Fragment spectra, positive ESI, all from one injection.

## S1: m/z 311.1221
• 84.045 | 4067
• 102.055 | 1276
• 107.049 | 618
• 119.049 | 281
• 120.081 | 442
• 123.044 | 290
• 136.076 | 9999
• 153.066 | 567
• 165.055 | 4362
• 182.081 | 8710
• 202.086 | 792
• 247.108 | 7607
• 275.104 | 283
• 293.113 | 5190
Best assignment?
Precursor loses H2O to 293.113. Low-mass fragments fit 153.066 C7H9N2O2+, 136.076 C8H10NO+, 107.049 C7H7O+, 102.055 C4H8NO2+, 84.045 C4H6NO+. Often a marker: 136.076 (tyrosine immonium), 84.045 (glutamate or glutamine fragment); isomers are possible. Eluted at 1.0 min.

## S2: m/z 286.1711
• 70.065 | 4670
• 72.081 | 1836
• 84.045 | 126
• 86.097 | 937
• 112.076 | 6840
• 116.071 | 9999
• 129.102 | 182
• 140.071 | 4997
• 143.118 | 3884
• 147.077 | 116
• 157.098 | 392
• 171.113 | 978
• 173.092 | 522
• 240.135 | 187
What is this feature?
Low-mass fragments fit 143.118 C7H15N2O+, 86.097 C5H12N+, 72.081 C4H10N+, 70.065 C4H8N+. Often a marker: 70.065 (proline immonium); isomers are possible. Eluted at 1.1 min.

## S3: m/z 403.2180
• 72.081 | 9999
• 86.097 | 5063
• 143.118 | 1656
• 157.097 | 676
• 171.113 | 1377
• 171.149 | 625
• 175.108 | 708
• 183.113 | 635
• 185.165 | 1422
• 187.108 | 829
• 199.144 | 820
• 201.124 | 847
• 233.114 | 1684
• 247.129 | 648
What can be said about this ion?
Likely formula C17H30N4O7 ([M+H]+, ion C17H31N4O7+). Eluted at 1.1 min.
Annotated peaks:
  72.081 C4H10N+
  86.097 C5H12N+
  143.118 C7H15N2O+
  157.097 C7H13N2O2+
  171.113 C8H15N2O2+
  171.149 C9H19N2O+
  175.108 C7H15N2O3+
  183.113 C9H15N2O2+
  185.165 C10H21N2O+
  187.108 C8H15N2O3+
  199.144 C10H19N2O2+
  201.124 C9H17N2O3+
  233.114 C9H17N2O5+
  247.129 C10H19N2O5+

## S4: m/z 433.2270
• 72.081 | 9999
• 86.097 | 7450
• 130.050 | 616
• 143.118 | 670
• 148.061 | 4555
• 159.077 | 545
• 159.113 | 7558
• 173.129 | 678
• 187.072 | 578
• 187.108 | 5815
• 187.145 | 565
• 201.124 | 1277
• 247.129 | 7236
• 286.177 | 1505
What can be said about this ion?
Low-mass fragments fit 173.129 C8H17N2O2+, 159.113 C7H15N2O2+, 159.077 C6H11N2O3+, 148.061 C5H10NO4+, 143.118 C7H15N2O+, 130.050 C5H8NO3+, 86.097 C5H12N+, 72.081 C4H10N+. Often a marker: 86.097 (leucine or isoleucine immonium); isomers are possible. Eluted at 1.1 min.

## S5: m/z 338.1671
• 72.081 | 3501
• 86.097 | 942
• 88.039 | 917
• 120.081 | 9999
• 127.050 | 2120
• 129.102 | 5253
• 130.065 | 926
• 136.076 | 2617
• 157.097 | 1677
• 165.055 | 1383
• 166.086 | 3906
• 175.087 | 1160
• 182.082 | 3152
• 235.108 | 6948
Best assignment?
Low-mass fragments fit 157.097 C7H13N2O2+, 136.076 C8H10NO+, 130.065 C9H8N+, 129.102 C6H13N2O+, 127.050 C5H7N2O2+, 120.081 C8H10N+, 88.039 C3H6NO2+, 86.097 C5H12N+, 72.081 C4H10N+. Often a marker: 136.076 (tyrosine immonium), 120.081 (phenylalanine immonium); isomers are possible. Eluted at 1.5 min.

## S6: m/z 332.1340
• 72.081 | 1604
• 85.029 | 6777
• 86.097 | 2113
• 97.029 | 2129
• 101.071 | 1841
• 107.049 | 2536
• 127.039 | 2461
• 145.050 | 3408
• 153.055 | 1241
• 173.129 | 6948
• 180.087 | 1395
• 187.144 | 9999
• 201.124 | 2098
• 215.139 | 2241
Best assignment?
Ion formula C14H22NO8+; adduct and structure open. Class: Organooxygen compounds. Eluted at 1.6 min.
Annotated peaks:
  85.029 C4H5O2+
  97.029 C5H5O2+
  107.049 C7H7O+
  127.039 C6H7O3+
  145.050 C6H9O4+
  153.055 C8H9O3+
  180.087 C6H14NO5+

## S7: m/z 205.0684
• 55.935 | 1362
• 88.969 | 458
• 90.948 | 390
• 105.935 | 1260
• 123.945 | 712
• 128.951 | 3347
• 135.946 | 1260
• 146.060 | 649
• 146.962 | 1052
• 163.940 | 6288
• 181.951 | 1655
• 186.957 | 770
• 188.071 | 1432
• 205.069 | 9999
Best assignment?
Best ion formula, uncertain: C6H14NaO6+. Much of the strong signal is not assigned to this ion. Eluted at 3.5 min.

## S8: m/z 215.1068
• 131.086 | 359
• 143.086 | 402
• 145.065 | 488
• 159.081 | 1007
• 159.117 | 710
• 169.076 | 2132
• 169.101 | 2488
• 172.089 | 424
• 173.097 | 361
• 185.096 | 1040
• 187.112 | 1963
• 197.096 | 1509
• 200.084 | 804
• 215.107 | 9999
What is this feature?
Precursor loses H2O to 197.096, CO to 187.112, CH2O to 185.096, CH2O2 to 169.101. Low-mass fragments fit 169.101 C13H13+, 169.076 C11H9N2+, 159.117 C12H15+, 143.086 C11H11+, 131.086 C10H11+. Eluted at 4.2 min.

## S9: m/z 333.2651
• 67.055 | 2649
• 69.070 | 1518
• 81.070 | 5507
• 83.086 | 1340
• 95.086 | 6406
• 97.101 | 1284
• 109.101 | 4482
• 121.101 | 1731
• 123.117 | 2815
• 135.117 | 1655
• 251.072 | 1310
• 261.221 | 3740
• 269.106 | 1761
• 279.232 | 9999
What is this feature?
Best ion formula, uncertain: C18H37O5+. A better scan would help confirm this. Eluted at 8.1 min.
Annotated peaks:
  67.055 C5H7+
  69.070 C5H9+
  81.070 C6H9+
  83.086 C6H11+
  95.086 C7H11+
  97.101 C7H13+
  109.101 C8H13+
  121.101 C9H13+
  123.117 C9H15+
  135.117 C10H15+
  261.221 C18H29O+ loss of H8O4
  279.232 C18H31O2+ loss of 3 H2O

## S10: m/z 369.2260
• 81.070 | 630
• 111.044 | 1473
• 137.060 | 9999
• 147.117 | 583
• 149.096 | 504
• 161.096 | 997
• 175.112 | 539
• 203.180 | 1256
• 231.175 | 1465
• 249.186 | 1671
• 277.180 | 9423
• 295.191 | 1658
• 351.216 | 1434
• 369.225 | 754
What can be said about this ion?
Likely formula C20H32O6 ([M+H]+, ion C20H33O6+). Eluted at 8.7 min.
Annotated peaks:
  81.070 C6H9+
  111.044 C6H7O2+
  137.060 C8H9O2+
  147.117 C11H15+
  149.096 C10H13O+
  161.096 C11H13O+
  175.112 C12H15O+
  203.180 C15H23+
  231.175 C16H23O+
  249.186 C16H25O2+
  277.180 C17H25O3+ loss of C3H8O3
  295.191 C17H27O4+ loss of C3H6O2
  351.216 C20H31O5+ loss of H2O
  369.225 C20H33O6+ precursor

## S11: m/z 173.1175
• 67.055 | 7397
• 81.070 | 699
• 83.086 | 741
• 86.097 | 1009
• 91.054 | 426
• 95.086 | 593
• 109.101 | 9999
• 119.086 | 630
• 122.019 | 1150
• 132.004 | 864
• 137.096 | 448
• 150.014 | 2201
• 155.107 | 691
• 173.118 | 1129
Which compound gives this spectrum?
Precursor loses CH2O2 + H2O to 109.101. Low-mass fragments fit 155.107 C9H15O2+, 109.101 C8H13+, 95.086 C7H11+, 83.086 C6H11+, 81.070 C6H9+, 67.055 C5H7+. Eluted at 8.8 min.

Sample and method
MS platform: Q Exactive
Extract: methanol-water 1:1
Method: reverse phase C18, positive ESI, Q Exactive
Material: Lettuce
Project: Burger ingredients common human diet
